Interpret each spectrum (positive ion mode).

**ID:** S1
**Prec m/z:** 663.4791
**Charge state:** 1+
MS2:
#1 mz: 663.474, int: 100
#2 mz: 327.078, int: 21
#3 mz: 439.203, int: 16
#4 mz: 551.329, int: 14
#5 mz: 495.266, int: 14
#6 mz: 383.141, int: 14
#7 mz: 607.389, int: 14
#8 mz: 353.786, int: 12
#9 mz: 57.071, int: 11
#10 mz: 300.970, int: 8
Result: Fragments with one fitting formula: 57.071 C4H9+. It comes off at 643 s. Energy setting: 40.

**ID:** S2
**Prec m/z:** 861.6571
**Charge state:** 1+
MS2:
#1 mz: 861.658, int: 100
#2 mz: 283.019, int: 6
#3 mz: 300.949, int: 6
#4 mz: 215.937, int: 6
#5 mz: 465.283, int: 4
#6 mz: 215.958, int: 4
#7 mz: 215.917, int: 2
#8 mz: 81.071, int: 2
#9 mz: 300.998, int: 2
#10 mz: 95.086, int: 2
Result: Fragments with one fitting formula: 95.086 C7H11+, 81.071 C6H9+. It comes off at 639 s. Energy setting: 40.

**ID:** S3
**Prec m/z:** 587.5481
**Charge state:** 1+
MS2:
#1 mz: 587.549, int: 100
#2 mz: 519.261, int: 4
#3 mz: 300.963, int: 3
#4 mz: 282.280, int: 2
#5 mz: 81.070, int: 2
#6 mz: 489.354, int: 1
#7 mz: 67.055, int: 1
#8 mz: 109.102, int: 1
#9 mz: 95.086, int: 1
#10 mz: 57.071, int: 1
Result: Ion formula probably C36H72N2NaO2+. Another ion of the same compound would help confirm this. It comes off at 644 s. Energy setting: 40.

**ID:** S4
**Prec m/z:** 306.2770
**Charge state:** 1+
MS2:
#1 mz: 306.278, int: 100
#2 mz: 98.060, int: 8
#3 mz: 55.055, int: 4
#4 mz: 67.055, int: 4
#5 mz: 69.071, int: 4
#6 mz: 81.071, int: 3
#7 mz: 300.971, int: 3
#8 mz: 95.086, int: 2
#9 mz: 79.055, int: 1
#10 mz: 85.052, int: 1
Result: C20H36NO+; most likely C20H35NO as [M+H]+. No structure assigned. It comes off at 639 s. Energy setting: 40.
Peak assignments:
  m/z 306.278 C20H36NO+ precursor
  m/z 98.060 C5H8NO+
  m/z 95.086 C7H11+
  m/z 81.071 C6H9+
  m/z 79.055 C6H7+
  m/z 69.071 C5H9+
  m/z 67.055 C5H7+
  m/z 55.055 C4H7+
Chance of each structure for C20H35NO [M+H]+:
  2-[(8Z,11Z)-heptadeca-8,11-dienyl]-4,5-dihydro-1,3-oxazole, CCCCCC=CCC=CCCCCCCCC1=NCCO1, p=30%
  something else, p=70%

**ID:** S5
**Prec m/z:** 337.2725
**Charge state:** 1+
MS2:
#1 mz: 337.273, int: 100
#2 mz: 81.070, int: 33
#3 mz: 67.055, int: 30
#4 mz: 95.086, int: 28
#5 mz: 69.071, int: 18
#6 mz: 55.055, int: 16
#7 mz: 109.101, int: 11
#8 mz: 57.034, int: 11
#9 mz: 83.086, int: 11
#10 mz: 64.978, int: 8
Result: Ion formula C21H37O3+; adduct and structure open. This scan alone may not settle the call. It comes off at 643 s. Energy setting: 40.
Peak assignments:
  m/z 337.273 C21H37O3+ precursor
  m/z 109.101 C8H13+
  m/z 95.086 C7H11+
  m/z 83.086 C6H11+
  m/z 81.070 C6H9+
  m/z 69.071 C5H9+
  m/z 67.055 C5H7+
  m/z 57.034 C3H5O+
  m/z 55.055 C4H7+

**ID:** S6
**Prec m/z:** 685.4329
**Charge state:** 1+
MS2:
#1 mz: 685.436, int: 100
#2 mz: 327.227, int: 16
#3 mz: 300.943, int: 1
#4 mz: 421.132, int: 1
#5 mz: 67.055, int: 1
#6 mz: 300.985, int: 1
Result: Ion formula probably C42H63NaO4P+. Another ion of the same compound would help confirm this. The spectrum may be mixed. It comes off at 641 s. Energy setting: 40.

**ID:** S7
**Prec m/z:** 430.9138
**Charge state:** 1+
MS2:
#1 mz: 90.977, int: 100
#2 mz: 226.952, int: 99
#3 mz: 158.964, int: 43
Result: Likely inorganic or metal-containing ion. It comes off at 639 s. Energy setting: 40.

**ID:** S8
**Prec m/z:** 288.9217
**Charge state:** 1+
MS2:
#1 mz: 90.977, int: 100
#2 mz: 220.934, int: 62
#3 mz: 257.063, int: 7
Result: Likely inorganic or metal-containing ion. It comes off at 638 s. Energy setting: 40.

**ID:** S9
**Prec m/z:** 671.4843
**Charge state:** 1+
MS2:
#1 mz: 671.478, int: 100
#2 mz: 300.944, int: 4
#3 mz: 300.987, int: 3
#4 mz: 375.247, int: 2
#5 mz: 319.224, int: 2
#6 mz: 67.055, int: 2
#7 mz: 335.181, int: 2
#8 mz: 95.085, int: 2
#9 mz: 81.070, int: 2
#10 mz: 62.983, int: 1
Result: Fragments with one fitting formula: 95.085 C7H11+, 81.070 C6H9+, 67.055 C5H7+. It comes off at 638 s. Energy setting: 40.

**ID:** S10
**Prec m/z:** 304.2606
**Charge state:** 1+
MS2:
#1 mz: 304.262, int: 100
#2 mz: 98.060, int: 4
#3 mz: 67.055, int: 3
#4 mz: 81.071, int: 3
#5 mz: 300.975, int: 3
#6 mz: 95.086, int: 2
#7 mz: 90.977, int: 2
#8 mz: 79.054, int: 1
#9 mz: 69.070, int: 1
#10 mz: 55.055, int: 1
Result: Ion formula probably C18H35NNaO+. Possibly formed in the source. It comes off at 644 s. Energy setting: 40.
Peak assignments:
  m/z 304.262 C18H35NNaO+ precursor
  m/z 98.060 C5H8NO+
  m/z 95.086 C7H11+
  m/z 81.071 C6H9+
  m/z 79.054 C6H7+
  m/z 69.070 C5H9+
  m/z 67.055 C5H7+
  m/z 55.055 C4H7+

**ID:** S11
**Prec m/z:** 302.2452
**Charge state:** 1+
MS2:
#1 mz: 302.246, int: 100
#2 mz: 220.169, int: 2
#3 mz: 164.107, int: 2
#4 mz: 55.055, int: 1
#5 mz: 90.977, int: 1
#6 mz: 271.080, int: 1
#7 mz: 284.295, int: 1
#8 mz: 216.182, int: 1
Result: Ion formula C18H33NNaO+; adduct and structure open. Another ion of the same compound would help confirm this. It comes off at 638 s. Energy setting: 40.

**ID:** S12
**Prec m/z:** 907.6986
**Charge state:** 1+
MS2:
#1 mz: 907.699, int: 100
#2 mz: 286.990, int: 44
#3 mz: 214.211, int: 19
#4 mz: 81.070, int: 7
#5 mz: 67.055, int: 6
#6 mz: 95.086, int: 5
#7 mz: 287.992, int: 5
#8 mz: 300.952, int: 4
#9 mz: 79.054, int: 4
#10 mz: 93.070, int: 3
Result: Fragments with one fitting formula: 95.086 C7H11+, 93.070 C7H9+, 81.070 C6H9+, 79.054 C6H7+, 67.055 C5H7+. It comes off at 640 s. Energy setting: 40.

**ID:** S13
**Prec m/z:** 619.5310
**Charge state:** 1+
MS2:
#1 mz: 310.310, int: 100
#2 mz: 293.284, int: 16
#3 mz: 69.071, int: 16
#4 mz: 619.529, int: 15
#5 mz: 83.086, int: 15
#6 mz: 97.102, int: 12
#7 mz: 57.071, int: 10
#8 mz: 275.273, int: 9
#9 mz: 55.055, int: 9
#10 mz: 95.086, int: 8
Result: Fragments with one fitting formula: 97.102 C7H13+, 95.086 C7H11+, 83.086 C6H11+, 69.071 C5H9+, 57.071 C4H9+, 55.055 C4H7+. The spectrum may be mixed. It comes off at 642 s. Energy setting: 40.

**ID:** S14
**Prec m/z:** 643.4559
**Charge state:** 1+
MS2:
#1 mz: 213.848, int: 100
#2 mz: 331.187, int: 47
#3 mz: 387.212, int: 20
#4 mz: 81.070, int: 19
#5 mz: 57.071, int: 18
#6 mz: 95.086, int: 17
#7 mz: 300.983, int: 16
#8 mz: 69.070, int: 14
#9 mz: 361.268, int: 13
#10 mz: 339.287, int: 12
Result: Fragments with one fitting formula: 95.086 C7H11+, 81.070 C6H9+, 69.070 C5H9+, 57.071 C4H9+. The spectrum may be mixed. It comes off at 639 s. Energy setting: 40.

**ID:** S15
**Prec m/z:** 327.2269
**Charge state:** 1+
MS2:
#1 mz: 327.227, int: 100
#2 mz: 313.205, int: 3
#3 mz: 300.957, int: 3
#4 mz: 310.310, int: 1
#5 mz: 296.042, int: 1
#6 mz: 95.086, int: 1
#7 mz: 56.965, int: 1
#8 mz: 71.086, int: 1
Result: Fragments with one fitting formula: 95.086 C7H11+, 71.086 C5H11+. It comes off at 644 s. Energy setting: 40.

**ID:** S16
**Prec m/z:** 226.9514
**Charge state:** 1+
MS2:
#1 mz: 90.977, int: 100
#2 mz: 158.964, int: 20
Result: Reads as salt cluster ion (C3HO4F3Na3+). It comes off at 638 s. Energy setting: 40.

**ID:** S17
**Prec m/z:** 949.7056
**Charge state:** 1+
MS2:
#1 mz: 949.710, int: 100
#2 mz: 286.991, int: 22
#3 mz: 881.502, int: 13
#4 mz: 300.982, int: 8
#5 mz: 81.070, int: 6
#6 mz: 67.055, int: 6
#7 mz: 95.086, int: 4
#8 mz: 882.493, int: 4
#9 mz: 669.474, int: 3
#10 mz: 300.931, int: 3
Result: Fragments with one fitting formula: 95.086 C7H11+, 81.070 C6H9+, 67.055 C5H7+. It comes off at 644 s. Energy setting: 40.

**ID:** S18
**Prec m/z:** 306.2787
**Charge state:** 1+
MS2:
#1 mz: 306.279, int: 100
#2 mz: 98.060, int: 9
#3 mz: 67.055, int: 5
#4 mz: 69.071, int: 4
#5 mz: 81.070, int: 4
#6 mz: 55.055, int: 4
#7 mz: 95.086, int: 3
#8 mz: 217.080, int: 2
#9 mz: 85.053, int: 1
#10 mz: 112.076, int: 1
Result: C20H36NO+; most likely C20H35NO as [M+H]+. No structure assigned. It comes off at 642 s. Energy setting: 40.
Peak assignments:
  m/z 306.279 C20H36NO+ precursor
  m/z 112.076 C6H10NO+
  m/z 98.060 C5H8NO+
  m/z 95.086 C7H11+
  m/z 81.070 C6H9+
  m/z 69.071 C5H9+
  m/z 67.055 C5H7+
  m/z 55.055 C4H7+
Chance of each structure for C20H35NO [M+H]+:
  2-[(8Z,11Z)-heptadeca-8,11-dienyl]-4,5-dihydro-1,3-oxazole, CCCCCC=CCC=CCCCCCCCC1=NCCO1, p=30%
  something else, p=70%

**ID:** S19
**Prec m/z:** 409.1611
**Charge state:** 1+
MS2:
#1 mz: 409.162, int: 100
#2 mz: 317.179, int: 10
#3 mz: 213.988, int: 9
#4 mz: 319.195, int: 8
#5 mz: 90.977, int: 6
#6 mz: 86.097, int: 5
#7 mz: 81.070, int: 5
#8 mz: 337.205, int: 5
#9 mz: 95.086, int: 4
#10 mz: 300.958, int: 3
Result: Fragments with one fitting formula: 95.086 C7H11+, 86.097 C5H12N+, 81.070 C6H9+. Often a marker: 86.097 (leucine or isoleucine immonium); isomers are possible. It comes off at 639 s. Energy setting: 40.

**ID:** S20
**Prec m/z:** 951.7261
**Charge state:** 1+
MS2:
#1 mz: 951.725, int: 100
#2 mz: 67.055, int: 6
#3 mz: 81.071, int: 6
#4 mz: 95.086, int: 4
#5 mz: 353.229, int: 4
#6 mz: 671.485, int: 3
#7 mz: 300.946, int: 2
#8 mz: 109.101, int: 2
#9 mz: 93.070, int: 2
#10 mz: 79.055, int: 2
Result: Ion formula probably C57H100NaO9+. It comes off at 637 s. Energy setting: 40.
Peak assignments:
  m/z 951.725 C57H100NaO9+ precursor
  m/z 671.485 C39H68NaO7+
  m/z 353.229 C18H34NaO5+
  m/z 109.101 C8H13+
  m/z 95.086 C7H11+
  m/z 93.070 C7H9+
  m/z 81.071 C6H9+
  m/z 79.055 C6H7+
  m/z 67.055 C5H7+

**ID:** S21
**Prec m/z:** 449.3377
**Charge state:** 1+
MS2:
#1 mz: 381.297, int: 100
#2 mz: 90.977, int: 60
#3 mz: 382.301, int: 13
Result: Ion formula probably C29H46NaO2+. Another ion of the same compound would help confirm this. Some main peaks are unassigned, so the spectrum may be mixed. The spectrum may be mixed. It comes off at 640 s. Energy setting: 40.

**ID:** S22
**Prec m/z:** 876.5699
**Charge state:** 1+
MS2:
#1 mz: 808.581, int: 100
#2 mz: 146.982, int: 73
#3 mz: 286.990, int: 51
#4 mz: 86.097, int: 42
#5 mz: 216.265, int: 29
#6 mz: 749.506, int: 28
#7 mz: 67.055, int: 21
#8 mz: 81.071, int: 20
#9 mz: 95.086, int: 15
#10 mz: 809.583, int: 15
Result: Fragments with one fitting formula: 95.086 C7H11+, 86.097 C5H12N+, 81.071 C6H9+, 67.055 C5H7+. Often a marker: 86.097 (leucine or isoleucine immonium); isomers are possible. It comes off at 638 s. Energy setting: 40.

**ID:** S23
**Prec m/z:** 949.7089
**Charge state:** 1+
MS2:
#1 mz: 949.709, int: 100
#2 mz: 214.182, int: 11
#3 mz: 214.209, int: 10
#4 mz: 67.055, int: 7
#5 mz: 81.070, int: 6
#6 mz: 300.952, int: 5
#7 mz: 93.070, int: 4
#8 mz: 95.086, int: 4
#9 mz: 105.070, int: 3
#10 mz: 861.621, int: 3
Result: Fragments with one fitting formula: 105.070 C8H9+, 95.086 C7H11+, 93.070 C7H9+, 81.070 C6H9+, 67.055 C5H7+. It comes off at 637 s. Energy setting: 40.

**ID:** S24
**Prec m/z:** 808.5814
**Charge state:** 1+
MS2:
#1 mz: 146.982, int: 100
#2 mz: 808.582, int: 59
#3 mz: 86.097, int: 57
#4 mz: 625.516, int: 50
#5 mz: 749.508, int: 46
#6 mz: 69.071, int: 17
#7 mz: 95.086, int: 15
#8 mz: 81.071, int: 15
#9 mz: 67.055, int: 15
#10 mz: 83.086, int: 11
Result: Ion formula probably C44H84NNaO8P+. Class: Glycerophospholipids. It comes off at 639 s. Energy setting: 40.
Peak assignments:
  m/z 808.582 C44H84NNaO8P+ precursor
  m/z 749.508 C41H75NaO8P+
  m/z 146.982 C2H5NaO4P+
  m/z 95.086 C7H11+
  m/z 86.097 C5H12N+
  m/z 83.086 C6H11+
  m/z 81.071 C6H9+
  m/z 69.071 C5H9+
  m/z 67.055 C5H7+

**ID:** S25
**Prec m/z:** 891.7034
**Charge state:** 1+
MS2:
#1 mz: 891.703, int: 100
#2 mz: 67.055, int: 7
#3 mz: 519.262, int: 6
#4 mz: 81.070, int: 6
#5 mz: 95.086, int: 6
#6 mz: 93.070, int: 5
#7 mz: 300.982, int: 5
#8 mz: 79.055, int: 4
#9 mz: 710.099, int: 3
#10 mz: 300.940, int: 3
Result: C55H96NaO7+; most likely C55H96O7 as [M+Na]+. No structure assigned. It comes off at 638 s. Energy setting: 40.
Peak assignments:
  m/z 891.703 C55H96NaO7+ precursor
  m/z 95.086 C7H11+
  m/z 93.070 C7H9+
  m/z 81.070 C6H9+
  m/z 79.055 C6H7+
  m/z 67.055 C5H7+

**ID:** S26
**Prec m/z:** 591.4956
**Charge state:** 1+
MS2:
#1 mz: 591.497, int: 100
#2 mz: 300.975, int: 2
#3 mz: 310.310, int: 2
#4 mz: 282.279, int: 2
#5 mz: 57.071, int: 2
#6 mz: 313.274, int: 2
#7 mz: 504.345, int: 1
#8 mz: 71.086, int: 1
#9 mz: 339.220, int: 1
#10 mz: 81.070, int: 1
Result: Fragments with one fitting formula: 81.070 C6H9+, 71.086 C5H11+, 57.071 C4H9+. It comes off at 642 s. Energy setting: 40.

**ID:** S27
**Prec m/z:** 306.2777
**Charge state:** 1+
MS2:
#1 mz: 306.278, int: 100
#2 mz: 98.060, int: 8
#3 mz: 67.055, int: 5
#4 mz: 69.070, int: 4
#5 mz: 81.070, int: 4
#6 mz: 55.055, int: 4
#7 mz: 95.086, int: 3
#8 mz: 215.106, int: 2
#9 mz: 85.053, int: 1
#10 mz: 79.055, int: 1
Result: C20H36NO+; most likely C20H35NO as [M+H]+. No structure assigned. It comes off at 641 s. Energy setting: 40.
Peak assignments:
  m/z 306.278 C20H36NO+ precursor
  m/z 98.060 C5H8NO+
  m/z 95.086 C7H11+
  m/z 81.070 C6H9+
  m/z 79.055 C6H7+
  m/z 69.070 C5H9+
  m/z 67.055 C5H7+
  m/z 55.055 C4H7+
Chance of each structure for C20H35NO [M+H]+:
  2-[(8Z,11Z)-heptadeca-8,11-dienyl]-4,5-dihydro-1,3-oxazole, CCCCCC=CCC=CCCCCCCCC1=NCCO1, p=30%
  something else, p=70%

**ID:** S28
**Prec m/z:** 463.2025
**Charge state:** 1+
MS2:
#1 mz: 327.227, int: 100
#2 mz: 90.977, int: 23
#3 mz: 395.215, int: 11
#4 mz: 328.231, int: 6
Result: No annotation. It comes off at 642 s. Energy setting: 40.

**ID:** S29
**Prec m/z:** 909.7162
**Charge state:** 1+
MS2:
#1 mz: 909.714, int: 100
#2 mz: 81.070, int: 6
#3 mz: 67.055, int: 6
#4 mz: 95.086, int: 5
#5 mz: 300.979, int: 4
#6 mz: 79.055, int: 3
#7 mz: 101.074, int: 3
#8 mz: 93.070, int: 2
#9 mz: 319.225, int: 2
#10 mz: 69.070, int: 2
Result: Ion formula probably C55H98NaO8+. It comes off at 643 s. Energy setting: 40.
Peak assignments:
  m/z 909.714 C55H98NaO8+ precursor
  m/z 319.225 C18H32NaO3+
  m/z 95.086 C7H11+
  m/z 93.070 C7H9+
  m/z 81.070 C6H9+
  m/z 79.055 C6H7+
  m/z 69.070 C5H9+
  m/z 67.055 C5H7+

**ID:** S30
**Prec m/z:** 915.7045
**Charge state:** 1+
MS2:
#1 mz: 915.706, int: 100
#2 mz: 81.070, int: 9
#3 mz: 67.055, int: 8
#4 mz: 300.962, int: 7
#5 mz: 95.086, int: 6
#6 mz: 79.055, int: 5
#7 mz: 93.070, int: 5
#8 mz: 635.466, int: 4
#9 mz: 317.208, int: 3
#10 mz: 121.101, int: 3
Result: C57H96NaO7+; most likely C57H96O7 as [M+Na]+. No structure assigned. It comes off at 642 s. Energy setting: 40.
Peak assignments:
  m/z 915.706 C57H96NaO7+ precursor
  m/z 121.101 C9H13+
  m/z 95.086 C7H11+
  m/z 93.070 C7H9+
  m/z 81.070 C6H9+
  m/z 79.055 C6H7+
  m/z 67.055 C5H7+

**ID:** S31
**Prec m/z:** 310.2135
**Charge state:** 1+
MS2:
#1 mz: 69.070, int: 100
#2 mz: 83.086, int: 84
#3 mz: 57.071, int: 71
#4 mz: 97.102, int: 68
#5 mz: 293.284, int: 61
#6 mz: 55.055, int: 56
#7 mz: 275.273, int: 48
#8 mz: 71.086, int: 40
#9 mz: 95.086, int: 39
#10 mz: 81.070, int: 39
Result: Fragments with one fitting formula: 97.102 C7H13+, 95.086 C7H11+, 83.086 C6H11+, 81.070 C6H9+, 71.086 C5H11+, 69.070 C5H9+, 57.071 C4H9+, 55.055 C4H7+. The spectrum may be mixed. It comes off at 643 s. Energy setting: 40.

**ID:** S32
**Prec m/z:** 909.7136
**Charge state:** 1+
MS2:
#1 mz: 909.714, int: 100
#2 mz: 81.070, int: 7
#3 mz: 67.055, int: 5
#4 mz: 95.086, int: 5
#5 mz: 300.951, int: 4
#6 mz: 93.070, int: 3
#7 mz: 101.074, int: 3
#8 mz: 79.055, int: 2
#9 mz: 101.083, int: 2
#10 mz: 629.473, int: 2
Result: Ion formula probably C55H98NaO8+. It comes off at 643 s. Energy setting: 40.
Peak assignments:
  m/z 909.714 C55H98NaO8+ precursor
  m/z 95.086 C7H11+
  m/z 93.070 C7H9+
  m/z 81.070 C6H9+
  m/z 79.055 C6H7+
  m/z 67.055 C5H7+

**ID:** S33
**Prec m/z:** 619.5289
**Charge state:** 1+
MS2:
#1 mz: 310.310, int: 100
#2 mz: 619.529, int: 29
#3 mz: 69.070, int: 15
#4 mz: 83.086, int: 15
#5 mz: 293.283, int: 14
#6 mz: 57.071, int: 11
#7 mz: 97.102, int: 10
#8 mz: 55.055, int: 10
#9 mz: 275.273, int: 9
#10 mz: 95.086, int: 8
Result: Fragments with one fitting formula: 97.102 C7H13+, 95.086 C7H11+, 83.086 C6H11+, 69.070 C5H9+, 57.071 C4H9+, 55.055 C4H7+. The spectrum may be mixed. It comes off at 641 s. Energy setting: 40.

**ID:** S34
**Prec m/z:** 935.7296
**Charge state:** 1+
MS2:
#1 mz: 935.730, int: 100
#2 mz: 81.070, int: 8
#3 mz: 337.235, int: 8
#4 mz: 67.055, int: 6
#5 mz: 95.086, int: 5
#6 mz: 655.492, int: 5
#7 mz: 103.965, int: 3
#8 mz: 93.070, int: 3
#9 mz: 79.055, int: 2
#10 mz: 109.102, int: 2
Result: Ion formula probably C57H100NaO8+. It comes off at 642 s. Energy setting: 40.
Peak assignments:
  m/z 935.730 C57H100NaO8+ precursor
  m/z 655.492 C39H68NaO6+
  m/z 337.235 C18H34NaO4+
  m/z 109.102 C8H13+
  m/z 95.086 C7H11+
  m/z 93.070 C7H9+
  m/z 81.070 C6H9+
  m/z 79.055 C6H7+
  m/z 67.055 C5H7+

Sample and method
Source: Triticum aestivum
Mass spectrometer: Thermo Q Exactive HF-X Orbitrap
Method: positive polarity, C18
Material: grain
Extract: 80% methanol
Strain: Zhoumai 22
Sample metadata: cultivar: ZM22; sample source: wheat grains
Project: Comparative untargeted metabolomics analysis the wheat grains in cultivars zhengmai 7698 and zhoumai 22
